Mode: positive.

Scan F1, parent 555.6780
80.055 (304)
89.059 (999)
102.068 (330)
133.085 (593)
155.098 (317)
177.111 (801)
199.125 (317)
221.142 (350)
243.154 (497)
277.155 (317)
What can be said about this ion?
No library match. No formula scored well. Small ions: 133.085 C6H13O3+, 89.059 C4H9O2+. RT 4.0 min.

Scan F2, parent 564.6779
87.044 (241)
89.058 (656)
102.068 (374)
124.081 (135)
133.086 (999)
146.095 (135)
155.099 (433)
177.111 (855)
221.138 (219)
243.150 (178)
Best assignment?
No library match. No formula scored well. Small ions: 146.095 C10H12N+, 87.044 C4H7O2+. RT 4.1 min.

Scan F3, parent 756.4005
89.060 (67) <C4H9O2+>
133.087 (151)
149.023 (203) <C8H5O3+>
193.048 (999) <C10H9O4+>
194.049 (84)
237.077 (740) <C15H11NO2+•>
369.162 (69) <C29H21+>
739.385 (209)
740.384 (97)
756.398 (859) <C34H62NO17+ precursor>
Identity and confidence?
Ion formula probably C34H62NO17+. This scan alone may not settle the call. RT 3.9 min.

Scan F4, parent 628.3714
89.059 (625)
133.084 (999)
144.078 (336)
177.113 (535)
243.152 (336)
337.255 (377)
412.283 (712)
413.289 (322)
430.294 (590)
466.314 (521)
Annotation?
Composition C32H54NO11+; not identified further. This scan alone may not settle the call. RT 4.1 min.

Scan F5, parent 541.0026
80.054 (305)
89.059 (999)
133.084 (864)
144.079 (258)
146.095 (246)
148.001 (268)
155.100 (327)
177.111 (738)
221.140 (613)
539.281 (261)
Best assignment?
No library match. No formula scored well. Small ions: 146.095 C10H12N+, 89.059 C4H9O2+. RT 4.0 min.

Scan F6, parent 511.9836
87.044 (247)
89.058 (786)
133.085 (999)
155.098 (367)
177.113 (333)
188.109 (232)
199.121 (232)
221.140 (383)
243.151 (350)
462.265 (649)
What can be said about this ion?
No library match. No formula scored well. Small ions: 87.044 C4H7O2+. RT 4.0 min.

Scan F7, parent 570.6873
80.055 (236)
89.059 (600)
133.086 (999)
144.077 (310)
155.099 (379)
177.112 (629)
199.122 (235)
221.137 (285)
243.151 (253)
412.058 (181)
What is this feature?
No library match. No formula scored well. Small ions: 133.086 C6H13O3+, 89.059 C4H9O2+. RT 4.0 min.

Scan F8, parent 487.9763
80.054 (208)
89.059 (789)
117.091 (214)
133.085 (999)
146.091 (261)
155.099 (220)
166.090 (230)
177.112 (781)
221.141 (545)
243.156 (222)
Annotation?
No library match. No formula scored well. Small ions: 146.091 C5H12N3O2+, 133.085 C6H13O3+, 117.091 C6H13O2+, 89.059 C4H9O2+. RT 3.9 min.

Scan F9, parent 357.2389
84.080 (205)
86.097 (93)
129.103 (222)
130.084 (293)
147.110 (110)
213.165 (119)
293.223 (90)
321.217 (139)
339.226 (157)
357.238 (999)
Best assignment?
Ion formula probably C18H33N2O5+. This scan alone may not settle the call. RT 4.0 min.

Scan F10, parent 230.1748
86.059 (999) <C4H8NO+>
87.042 (48)
87.062 (22)
104.070 (290) <C4H10NO2+>
127.111 (23)
171.134 (16)
172.141 (11)
212.218 (12)
225.985 (12)
230.174 (450) <C12H24NO3+ precursor>
What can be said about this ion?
[M+H]+ of C12H23NO3; a weak lead is Gly-C10:0, CCCCCCCCCC(=O)NCC(=O)O or something close to it. RT 4.2 min.
Ranked candidates for C12H23NO3 [M+H]+: GABA-C8:0, CCCCCCCC(=O)NCCCC(=O)O: 23%; Gly-C10:0, CCCCCCCCCC(=O)NCC(=O)O: 4%; other: 73%

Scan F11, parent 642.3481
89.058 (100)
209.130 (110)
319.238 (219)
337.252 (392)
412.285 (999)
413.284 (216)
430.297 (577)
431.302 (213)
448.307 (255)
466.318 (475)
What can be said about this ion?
Ion formula probably C32H52NO12+. This scan alone may not settle the call. RT 4.1 min.

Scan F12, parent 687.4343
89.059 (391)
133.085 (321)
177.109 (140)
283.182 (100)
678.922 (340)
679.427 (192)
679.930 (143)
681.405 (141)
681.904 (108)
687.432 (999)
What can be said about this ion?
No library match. No formula scored well. Small ions: 89.059 C4H9O2+. RT 3.9 min.

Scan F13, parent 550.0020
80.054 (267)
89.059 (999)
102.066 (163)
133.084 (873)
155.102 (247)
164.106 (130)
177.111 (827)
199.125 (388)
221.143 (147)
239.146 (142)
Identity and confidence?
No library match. No formula scored well. Small ions: 164.106 C10H14NO+, 89.059 C4H9O2+. RT 4.0 min.

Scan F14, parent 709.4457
89.058 (517) <C4H9O2+>
133.085 (357) <C6H13O3+>
149.023 (189) <C8H5O3+>
177.109 (264)
193.049 (927) <C10H9O4+>
221.138 (205) <C10H21O5+>
237.075 (430) <C12H13O5+>
700.932 (316)
701.431 (205)
709.445 (999) <C34H65N2O13+ precursor>
Identity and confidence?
Ion formula probably C34H65N2O13+. This ion alone may not settle the call. RT 3.9 min.

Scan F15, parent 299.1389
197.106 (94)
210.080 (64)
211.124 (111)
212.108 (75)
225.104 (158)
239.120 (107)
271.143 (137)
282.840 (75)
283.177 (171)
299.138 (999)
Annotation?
Ion formula probably C17H19N2O3+. RT 4.0 min.

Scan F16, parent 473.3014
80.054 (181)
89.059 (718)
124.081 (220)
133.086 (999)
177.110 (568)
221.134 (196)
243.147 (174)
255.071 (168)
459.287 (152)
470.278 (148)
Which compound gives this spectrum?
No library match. No formula scored well. Small ions: 133.086 C6H13O3+, 89.059 C4H9O2+. RT 3.9 min.

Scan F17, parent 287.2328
95.085 (108) <C7H11+>
115.086 (999) <C5H11N2O+>
116.069 (266)
139.079 (99)
158.114 (117)
167.102 (146)
250.157 (122)
269.224 (140)
270.210 (144)
287.230 (945) <C15H31N2O3+ precursor>
What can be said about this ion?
C15H31N2O3+; most likely C15H30N2O3 as [M+H]+. No structure assigned. Class: Carboxylic acids and derivatives. RT 4.2 min.
Ranked candidates for C15H30N2O3 [M+H]+: Ornithine-C10:0, CCCCCCCCCC(=O)NC(CCCN)C(=O)O (in silico): 9%; CCCCCCCCCC(=O)NCCCC(N)C(=O)O (in silico): 3%; other: 88%

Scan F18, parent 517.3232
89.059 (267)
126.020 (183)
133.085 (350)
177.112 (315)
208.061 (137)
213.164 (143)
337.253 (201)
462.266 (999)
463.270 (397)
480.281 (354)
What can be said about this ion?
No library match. No formula scored well. Small ions: 89.059 C4H9O2+. RT 4.0 min.

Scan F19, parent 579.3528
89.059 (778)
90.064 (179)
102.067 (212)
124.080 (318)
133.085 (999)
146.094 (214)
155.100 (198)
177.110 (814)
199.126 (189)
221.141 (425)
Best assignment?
Ion formula probably C32H51O9+. This scan alone may not settle the call. RT 4.1 min.

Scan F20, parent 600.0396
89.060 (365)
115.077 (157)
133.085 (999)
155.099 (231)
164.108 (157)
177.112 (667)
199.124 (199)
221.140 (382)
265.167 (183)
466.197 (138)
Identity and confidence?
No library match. No formula scored well. Small ions: 89.060 C4H9O2+. RT 4.1 min.

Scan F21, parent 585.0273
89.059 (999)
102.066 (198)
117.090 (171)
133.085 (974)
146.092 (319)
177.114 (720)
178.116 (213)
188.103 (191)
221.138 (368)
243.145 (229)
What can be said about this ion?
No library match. No formula scored well. Small ions: 133.085 C6H13O3+, 117.090 C6H13O2+, 89.059 C4H9O2+. RT 4.1 min.

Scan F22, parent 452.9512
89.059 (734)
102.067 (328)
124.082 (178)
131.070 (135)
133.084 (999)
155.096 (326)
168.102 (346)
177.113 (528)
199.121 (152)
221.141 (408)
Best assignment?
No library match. No formula scored well. Small ions: 131.070 C6H11O3+, 89.059 C4H9O2+. RT 3.9 min.

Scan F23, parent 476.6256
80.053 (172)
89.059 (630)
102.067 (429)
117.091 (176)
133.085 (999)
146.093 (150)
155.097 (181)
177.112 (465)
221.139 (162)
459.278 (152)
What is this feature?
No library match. No formula scored well. Small ions: 133.085 C6H13O3+, 117.091 C6H13O2+, 89.059 C4H9O2+. RT 3.9 min.

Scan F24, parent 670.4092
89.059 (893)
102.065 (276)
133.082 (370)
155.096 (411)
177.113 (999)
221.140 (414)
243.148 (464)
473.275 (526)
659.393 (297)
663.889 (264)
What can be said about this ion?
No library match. No formula scored well. Small ions: 102.065 C3H8N3O+, 89.059 C4H9O2+. RT 3.9 min.

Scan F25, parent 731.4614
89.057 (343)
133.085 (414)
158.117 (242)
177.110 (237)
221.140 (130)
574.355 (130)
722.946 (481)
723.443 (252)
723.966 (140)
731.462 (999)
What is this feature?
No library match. No formula scored well. Small ions: 158.117 C8H16NO2+, 133.085 C6H13O3+. RT 3.9 min.

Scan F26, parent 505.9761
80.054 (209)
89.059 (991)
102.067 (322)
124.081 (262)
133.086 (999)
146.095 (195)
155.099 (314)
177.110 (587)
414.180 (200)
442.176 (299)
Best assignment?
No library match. No formula scored well. Small ions: 146.095 C10H12N+, 133.086 C6H13O3+, 89.059 C4H9O2+. RT 4.0 min.

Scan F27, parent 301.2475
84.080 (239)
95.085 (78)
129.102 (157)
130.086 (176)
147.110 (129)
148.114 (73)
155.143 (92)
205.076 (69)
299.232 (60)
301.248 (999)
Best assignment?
[M+H]+ of C16H32N2O3; probably C10:0 N-Acyl Lysine, CCCCCCCCCC(=O)NCCCCC(N)C(=O)O or a near isomer. RT 4.2 min.

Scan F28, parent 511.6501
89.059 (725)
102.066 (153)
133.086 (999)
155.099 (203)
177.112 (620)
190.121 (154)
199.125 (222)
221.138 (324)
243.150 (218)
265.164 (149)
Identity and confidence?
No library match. No formula scored well. Small ions: 133.086 C6H13O3+, 89.059 C4H9O2+. RT 4.0 min.

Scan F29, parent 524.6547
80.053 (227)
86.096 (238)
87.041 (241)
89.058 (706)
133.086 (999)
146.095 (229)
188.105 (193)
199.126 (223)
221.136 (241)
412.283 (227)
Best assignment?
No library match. No formula scored well. Small ions: 133.086 C6H13O3+, 86.096 C5H12N+. RT 4.0 min.

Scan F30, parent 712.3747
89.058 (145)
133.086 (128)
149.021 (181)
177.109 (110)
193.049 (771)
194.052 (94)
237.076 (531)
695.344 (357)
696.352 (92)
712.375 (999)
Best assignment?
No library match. No formula scored well. Precursor loses NH3 to 695.344. Small ions: 133.086 C6H13O3+. RT 3.9 min.

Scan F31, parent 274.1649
84.044 (86) <C4H6NO+>
86.095 (26)
102.054 (72) <C4H8NO2+>
127.110 (94) <C8H15O+ (*C(=O)CCCCCCC)>
128.114 (40)
130.049 (619) <C5H8NO3+>
148.059 (999) <C5H10NO4+ (*NC(CCC(=O)O)C(=O)O)>
149.062 (41)
257.157 (24)
274.165 (245) <C13H24NO5+ precursor>
Which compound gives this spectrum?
Likely Glu-C8:0, CCCCCCCC(=O)NC(CCC(=O)O)C(=O)O (C13H23NO5, [M+H]+). Class: Carboxylic acids and derivatives. RT 4.0 min.
Ranked candidates for C13H23NO5 [M+H]+: Glu-C8:0, CCCCCCCC(=O)NC(CCC(=O)O)C(=O)O: 77%; other: 23%

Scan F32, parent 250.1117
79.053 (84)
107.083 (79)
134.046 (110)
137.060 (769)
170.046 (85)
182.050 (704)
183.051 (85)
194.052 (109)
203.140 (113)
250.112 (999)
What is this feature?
Ion formula probably C11H16N5S+. This scan alone may not settle the call. RT 4.2 min.

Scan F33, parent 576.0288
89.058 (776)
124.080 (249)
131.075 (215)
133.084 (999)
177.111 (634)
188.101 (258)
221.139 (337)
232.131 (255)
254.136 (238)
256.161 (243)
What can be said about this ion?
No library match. No formula scored well. RT 4.1 min.

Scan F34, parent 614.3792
89.058 (861)
133.085 (872)
144.077 (333)
155.094 (278)
177.111 (999)
199.122 (299)
265.163 (405)
300.191 (292) <C12H31NO5P+>
353.218 (261) <C19H31NO5+•>
611.340 (244)
Best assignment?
Ion formula probably C32H57NO8P+. This scan alone may not settle the call. RT 4.1 min.

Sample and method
Organism or sample type: Homo sapiens
Mass spectrometer: maXis
Study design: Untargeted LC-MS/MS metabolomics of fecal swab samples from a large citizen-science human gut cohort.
Material: feces
Extract: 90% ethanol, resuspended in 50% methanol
Clinical group: unhealthy (not otherwise specified)
Dataset: AmericanGut3K dataset
Repository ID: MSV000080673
